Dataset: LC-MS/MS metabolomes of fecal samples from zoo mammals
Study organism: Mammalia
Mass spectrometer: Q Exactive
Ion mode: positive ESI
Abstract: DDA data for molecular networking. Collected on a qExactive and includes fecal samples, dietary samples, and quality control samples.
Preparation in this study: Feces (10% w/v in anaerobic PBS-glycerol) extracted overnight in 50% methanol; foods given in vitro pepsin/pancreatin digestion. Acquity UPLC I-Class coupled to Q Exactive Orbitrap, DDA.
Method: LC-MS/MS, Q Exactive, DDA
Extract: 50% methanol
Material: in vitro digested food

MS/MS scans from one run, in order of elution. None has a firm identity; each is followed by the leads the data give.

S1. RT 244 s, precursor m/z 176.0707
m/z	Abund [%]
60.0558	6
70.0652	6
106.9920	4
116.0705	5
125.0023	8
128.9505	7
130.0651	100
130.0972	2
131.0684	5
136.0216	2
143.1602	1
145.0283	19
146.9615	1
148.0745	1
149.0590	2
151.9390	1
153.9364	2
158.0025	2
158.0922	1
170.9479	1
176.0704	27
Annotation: Ion C10H10NO2+, likely [M+H]+ of C10H9NO2; structure open. This scan alone may not settle the call. (p = 0.93).
Candidates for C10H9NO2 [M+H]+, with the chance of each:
Indole-3-acetic acid, O=C(O)Cc1c[nH]c2ccccc12: 0.45
other: 0.55
Peak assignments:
130.0651 C9H8N+
145.0283 C9H5O2+
176.0704 C10H10NO2+ (precursor)

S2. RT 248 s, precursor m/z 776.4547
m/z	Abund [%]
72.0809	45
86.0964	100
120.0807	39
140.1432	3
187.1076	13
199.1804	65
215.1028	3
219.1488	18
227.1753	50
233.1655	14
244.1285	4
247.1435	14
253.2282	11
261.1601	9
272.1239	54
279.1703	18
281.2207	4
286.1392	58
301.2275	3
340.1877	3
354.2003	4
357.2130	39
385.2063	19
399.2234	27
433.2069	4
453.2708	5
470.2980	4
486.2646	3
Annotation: Ion C38H62N7O10+, likely [M+H]+ of C38H61N7O10; structure open. (p = 0.89).
Peak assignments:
72.0809 C4H10N+
86.0964 C5H12N+
120.0807 C8H10N+
187.1076 C8H15N2O3+
199.1804 C11H23N2O+
219.1488 C13H19N2O+
227.1753 C12H23N2O2+
233.1655 C14H21N2O+
244.1285 C10H18N3O4+
247.1435 C14H19N2O2+
253.2282 C15H29N2O+
261.1601 C15H21N2O2+
272.1239 C11H18N3O5+
279.1703 C15H23N2O3+
286.1392 C12H20N3O5+
385.2063 C16H33O10+

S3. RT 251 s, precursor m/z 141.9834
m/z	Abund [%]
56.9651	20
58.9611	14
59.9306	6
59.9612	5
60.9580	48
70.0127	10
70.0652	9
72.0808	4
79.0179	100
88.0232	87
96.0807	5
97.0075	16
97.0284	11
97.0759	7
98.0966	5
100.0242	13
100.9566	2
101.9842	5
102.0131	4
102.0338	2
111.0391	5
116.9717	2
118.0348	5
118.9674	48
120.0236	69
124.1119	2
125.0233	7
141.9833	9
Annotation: Low-mass fragments fit 79.0179 C5H3O+. Formula: undetermined. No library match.

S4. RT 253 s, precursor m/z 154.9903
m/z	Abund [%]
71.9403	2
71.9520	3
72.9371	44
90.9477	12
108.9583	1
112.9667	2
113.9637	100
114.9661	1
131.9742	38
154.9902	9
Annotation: Likely inorganic or metal-containing ion. (p = 0.80)

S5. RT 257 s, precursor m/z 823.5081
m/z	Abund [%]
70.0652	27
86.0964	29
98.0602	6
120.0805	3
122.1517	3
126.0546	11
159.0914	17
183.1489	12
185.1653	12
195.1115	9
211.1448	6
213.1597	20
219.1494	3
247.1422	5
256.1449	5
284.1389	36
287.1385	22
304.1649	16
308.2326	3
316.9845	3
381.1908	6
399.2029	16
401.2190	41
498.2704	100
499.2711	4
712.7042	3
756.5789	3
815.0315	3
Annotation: Low-mass fragments fit 159.0914 C10H11N2+, 126.0546 C6H8NO2+, 98.0602 C5H8NO+, 86.0964 C5H12N+, 70.0652 C4H8N+. Formula: undetermined. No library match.

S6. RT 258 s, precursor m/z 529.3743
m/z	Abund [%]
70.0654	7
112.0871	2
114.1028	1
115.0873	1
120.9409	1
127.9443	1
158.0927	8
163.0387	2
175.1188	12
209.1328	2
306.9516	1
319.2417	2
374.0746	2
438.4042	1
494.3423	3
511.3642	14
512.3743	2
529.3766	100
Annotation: [M+H-2H2O]+ of C30H52N4O6; probably Arg-CA, CC(CCC(=O)NC(CCCNC(=N)N)C(=O)O)C1CCC2C3C(O)CC4CC(O)CCC4(C)C3CC(O)C12C or a near isomer. (p = 0.88).
Candidates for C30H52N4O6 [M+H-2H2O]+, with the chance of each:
Arg-CA, CC(CCC(=O)NC(CCCNC(=N)N)C(=O)O)C1CCC2C3C(O)CC4CC(O)CCC4(C)C3CC(O)C12C: 0.47
other: 0.53
Peak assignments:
70.0654 C4H8N+
112.0871 C5H10N3+
114.1028 C5H12N3+
115.0873 C5H11N2O+
158.0927 C6H12N3O2+
163.0387 C9H7O3+
175.1188 C6H15N4O2+
209.1328 C16H17+
319.2417 C24H31+
511.3642 C30H47N4O3+
529.3766 C30H49N4O4+ (precursor)

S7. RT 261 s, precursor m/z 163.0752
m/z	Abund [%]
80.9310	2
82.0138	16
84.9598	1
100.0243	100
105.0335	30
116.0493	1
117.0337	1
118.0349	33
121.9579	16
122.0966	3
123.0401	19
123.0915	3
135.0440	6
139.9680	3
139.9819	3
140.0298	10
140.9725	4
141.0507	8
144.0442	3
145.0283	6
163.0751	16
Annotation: The ion is C10H11O2+. Some main peaks are unassigned, so the spectrum may be mixed.

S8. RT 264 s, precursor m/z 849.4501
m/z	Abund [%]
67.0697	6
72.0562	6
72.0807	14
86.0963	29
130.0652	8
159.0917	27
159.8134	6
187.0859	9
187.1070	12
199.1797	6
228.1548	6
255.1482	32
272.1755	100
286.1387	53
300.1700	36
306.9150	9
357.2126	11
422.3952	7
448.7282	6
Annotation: [M+H]+ of C43H60N8O10; a weak lead is CCC(C)C(NC(=O)C(N)Cc1c[nH]c2ccccc12)C(=O)NC(CC(C)C)C(=O)NCC(=O)NC(CC(=O)O)C(=O)NC(C(=O)NC(Cc1ccccc1)C(=O)O)C(C)C or something close to it. (p = 0.52).
Peak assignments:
72.0807 C4H10N+
86.0963 C5H12N+
130.0652 C9H8N+
159.0917 C10H11N2+
187.0859 C11H11N2O+
187.1070 C8H15N2O3+
199.1797 C11H23N2O+
272.1755 C16H22N3O+
286.1387 C10H18N6O4+•
300.1700 C17H22N3O2+
422.3952 C23H48N7+

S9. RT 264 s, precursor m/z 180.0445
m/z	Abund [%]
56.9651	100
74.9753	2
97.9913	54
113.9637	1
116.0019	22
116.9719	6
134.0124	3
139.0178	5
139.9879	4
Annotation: Likely calcium adduct ion: CaC6H10N3O+. (p = 0.94)

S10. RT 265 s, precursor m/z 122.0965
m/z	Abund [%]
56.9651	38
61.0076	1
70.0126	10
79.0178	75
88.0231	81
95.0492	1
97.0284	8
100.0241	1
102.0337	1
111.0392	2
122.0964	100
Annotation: Tentative composition C8H12N+. Possibly formed in the source. Some main peaks are unassigned, so the spectrum may be mixed.

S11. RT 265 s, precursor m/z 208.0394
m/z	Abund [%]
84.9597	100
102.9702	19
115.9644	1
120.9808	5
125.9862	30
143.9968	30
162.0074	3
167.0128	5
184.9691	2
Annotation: Likely calcium adduct ion: CaC7H10N3O2+. (p = 0.80)

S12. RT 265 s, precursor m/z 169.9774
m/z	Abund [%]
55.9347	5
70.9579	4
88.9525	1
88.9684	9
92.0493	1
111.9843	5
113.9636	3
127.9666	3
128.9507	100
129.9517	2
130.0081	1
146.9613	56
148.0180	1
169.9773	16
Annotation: Likely inorganic or metal-containing ion. (p = 0.80)

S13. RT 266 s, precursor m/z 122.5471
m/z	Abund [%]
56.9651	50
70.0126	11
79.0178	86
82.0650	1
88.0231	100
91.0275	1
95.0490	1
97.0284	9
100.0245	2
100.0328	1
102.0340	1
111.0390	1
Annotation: Formula: undetermined. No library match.

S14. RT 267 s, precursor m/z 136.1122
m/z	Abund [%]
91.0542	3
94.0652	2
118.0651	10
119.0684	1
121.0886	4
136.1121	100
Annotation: The ion is C9H14N+.

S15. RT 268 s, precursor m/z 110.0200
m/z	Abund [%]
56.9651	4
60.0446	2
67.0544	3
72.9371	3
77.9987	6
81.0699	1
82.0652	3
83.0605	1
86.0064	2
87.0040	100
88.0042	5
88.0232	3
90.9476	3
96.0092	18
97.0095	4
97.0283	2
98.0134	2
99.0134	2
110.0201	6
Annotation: Likely magnesium adduct ion: MgC2H4N3O+. This scan alone may not settle the call. (p = 0.90)

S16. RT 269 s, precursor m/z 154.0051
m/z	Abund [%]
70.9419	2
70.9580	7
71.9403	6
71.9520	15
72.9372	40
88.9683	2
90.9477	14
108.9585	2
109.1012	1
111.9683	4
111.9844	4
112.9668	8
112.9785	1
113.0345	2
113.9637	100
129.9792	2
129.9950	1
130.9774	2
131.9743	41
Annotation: Likely inorganic or metal-containing ion. (p = 0.80)

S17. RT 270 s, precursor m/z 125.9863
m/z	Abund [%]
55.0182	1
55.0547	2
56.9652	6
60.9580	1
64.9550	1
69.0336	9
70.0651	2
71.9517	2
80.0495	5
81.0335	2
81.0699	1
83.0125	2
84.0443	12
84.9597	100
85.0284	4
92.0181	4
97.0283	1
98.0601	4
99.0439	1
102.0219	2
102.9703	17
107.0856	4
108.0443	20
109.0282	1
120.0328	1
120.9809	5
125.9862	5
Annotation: Likely calcium adduct ion: CaC3H4NO2+. (p = 0.65)

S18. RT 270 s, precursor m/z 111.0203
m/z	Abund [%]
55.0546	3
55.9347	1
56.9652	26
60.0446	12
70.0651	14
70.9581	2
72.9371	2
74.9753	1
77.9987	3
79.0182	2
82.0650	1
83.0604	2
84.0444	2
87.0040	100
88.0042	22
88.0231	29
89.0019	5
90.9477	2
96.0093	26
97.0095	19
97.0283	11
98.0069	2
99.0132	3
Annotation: Formula: undetermined. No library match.

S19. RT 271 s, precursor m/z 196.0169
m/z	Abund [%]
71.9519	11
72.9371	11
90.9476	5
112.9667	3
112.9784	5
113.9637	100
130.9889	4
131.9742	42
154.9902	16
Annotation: Likely inorganic or metal-containing ion. (p = 0.80)
